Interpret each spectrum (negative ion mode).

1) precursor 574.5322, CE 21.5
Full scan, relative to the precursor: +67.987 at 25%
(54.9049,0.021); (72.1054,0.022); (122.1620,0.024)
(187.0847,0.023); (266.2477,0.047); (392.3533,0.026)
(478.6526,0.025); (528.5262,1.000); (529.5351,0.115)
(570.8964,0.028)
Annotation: Likely inorganic or metal-containing ion. This scan alone may not settle the call. Observed at 13.3 min.

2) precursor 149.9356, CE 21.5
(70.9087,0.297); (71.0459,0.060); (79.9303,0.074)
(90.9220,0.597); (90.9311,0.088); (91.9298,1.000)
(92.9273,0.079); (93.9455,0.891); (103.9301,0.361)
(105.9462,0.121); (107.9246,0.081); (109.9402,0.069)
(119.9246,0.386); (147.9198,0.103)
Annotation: Likely inorganic or metal-containing ion. Observed at 13.3 min.

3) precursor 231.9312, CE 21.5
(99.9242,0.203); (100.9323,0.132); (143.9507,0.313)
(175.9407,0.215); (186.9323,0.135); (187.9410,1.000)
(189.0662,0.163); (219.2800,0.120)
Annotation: Likely inorganic or metal-containing ion. Observed at 13.3 min.

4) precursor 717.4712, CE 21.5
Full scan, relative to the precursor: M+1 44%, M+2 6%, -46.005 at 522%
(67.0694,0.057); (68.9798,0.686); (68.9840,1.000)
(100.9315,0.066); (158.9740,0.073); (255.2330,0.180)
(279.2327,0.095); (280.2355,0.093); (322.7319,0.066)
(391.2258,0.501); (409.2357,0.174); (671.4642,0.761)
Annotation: Tentative composition C38H70O10P-. Much of the strong signal is not assigned to this ion. Observed at 13.3 min.

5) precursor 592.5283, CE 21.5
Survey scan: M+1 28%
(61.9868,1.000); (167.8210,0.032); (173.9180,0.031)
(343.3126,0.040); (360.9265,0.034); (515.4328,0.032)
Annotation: Likely inorganic or metal-containing ion. Observed at 13.3 min.

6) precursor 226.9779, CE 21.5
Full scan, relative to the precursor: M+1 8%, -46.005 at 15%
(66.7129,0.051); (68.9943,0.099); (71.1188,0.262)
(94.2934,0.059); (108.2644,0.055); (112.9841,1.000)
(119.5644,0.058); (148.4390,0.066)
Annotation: Likely inorganic or metal-containing ion. This scan alone may not settle the call. Observed at 13.3 min.

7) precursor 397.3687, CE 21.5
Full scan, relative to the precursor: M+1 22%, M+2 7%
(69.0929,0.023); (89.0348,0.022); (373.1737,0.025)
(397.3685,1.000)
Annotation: Tentative composition C25H49O3-. This scan alone may not settle the call. Observed at 13.3 min.

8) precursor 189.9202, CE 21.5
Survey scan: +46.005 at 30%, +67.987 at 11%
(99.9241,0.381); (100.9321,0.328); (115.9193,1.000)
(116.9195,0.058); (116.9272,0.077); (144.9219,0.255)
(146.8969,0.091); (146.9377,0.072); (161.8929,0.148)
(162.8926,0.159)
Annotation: Likely inorganic or metal-containing ion. Observed at 13.3 min.

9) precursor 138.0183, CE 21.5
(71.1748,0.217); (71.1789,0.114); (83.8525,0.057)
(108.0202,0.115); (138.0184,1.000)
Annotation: Likely inorganic or metal-containing ion. This scan alone may not settle the call. Observed at 13.3 min.

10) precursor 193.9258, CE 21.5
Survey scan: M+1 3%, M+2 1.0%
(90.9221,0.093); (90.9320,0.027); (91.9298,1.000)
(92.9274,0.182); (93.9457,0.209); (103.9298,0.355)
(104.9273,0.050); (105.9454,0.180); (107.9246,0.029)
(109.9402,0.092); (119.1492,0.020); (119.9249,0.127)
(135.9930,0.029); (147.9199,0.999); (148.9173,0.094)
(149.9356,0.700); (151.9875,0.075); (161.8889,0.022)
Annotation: Likely inorganic or metal-containing ion. Observed at 13.3 min.

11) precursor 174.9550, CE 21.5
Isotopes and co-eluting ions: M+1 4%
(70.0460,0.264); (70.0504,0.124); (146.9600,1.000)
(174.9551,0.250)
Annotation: Likely inorganic or metal-containing ion. This scan alone may not settle the call. Observed at 13.3 min.

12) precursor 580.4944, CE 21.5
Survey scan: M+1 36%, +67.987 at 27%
(52.9329,0.083); (90.9094,0.076); (132.0491,0.078)
(339.7999,0.088); (357.4083,0.091); (431.1750,0.095)
(508.9973,0.125); (534.4890,1.000) C34H64NO3- (loss of CH2O2)
Annotation: Tentative composition C35H66NO5-. Observed at 13.4 min.

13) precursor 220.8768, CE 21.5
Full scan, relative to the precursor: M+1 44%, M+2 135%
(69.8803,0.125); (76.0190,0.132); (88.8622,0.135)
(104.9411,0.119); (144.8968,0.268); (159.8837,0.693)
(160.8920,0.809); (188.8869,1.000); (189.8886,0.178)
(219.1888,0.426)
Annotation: Likely inorganic or metal-containing ion. Observed at 13.4 min.

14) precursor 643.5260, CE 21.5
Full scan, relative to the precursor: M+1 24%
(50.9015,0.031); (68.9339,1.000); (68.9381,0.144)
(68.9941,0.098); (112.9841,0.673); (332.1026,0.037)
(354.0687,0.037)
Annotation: Likely inorganic or metal-containing ion. Observed at 13.4 min.

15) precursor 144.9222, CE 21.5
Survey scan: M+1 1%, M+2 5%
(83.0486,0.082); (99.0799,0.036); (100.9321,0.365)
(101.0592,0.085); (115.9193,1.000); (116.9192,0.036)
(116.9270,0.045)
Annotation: Likely inorganic or metal-containing ion. Observed at 13.4 min.

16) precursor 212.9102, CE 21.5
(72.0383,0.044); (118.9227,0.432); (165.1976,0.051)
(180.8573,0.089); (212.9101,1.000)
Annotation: Likely inorganic or metal-containing ion. This scan alone may not settle the call. Observed at 13.4 min.

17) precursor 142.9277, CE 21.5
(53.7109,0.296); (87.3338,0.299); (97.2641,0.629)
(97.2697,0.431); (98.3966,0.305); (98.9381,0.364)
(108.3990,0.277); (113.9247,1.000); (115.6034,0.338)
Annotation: Likely inorganic or metal-containing ion. This scan alone may not settle the call. Observed at 13.4 min.

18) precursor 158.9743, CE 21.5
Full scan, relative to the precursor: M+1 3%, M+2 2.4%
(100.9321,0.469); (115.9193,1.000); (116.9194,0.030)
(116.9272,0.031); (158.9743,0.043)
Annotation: Likely inorganic or metal-containing ion. Observed at 13.5 min.

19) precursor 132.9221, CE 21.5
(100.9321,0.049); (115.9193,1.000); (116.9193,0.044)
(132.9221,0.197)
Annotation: Likely inorganic or metal-containing ion. This scan alone may not settle the call. Observed at 13.5 min.

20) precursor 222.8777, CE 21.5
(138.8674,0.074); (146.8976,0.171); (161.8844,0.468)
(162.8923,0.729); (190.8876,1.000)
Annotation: Likely inorganic or metal-containing ion. Observed at 13.5 min.

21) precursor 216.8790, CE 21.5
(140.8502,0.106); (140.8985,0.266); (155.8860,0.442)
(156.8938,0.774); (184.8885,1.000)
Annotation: Likely inorganic or metal-containing ion. Observed at 13.5 min.

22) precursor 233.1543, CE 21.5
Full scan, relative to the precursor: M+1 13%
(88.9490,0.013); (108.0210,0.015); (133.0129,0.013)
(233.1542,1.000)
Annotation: Tentative composition C15H21O2-. This scan alone may not settle the call. Observed at 13.5 min.

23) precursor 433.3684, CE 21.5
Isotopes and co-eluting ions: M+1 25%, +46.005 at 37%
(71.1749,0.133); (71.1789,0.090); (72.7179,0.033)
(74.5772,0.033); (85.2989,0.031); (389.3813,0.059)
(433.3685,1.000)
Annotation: Composition C28H49O3-; not identified further. This scan alone may not settle the call. Observed at 13.5 min.

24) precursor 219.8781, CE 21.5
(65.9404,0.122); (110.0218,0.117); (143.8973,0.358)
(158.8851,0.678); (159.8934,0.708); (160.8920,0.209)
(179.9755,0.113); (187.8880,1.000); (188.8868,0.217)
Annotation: Likely inorganic or metal-containing ion. Observed at 13.5 min.

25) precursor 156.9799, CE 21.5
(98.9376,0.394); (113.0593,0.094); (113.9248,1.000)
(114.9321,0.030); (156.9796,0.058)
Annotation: Likely inorganic or metal-containing ion. Observed at 13.6 min.

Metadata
Source: Solanum lycopersicum
Acquired on: Thermo Q Exactive Plus Orbitrap
Preparation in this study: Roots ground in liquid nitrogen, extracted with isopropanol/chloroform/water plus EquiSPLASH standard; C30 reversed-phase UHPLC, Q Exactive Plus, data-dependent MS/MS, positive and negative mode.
Method: C30 reversed phase, negative mode
Strain: Moneymaker
Extract: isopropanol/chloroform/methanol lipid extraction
Material: roots
Treatment: hypoxia (48 h waterlogging)
Title: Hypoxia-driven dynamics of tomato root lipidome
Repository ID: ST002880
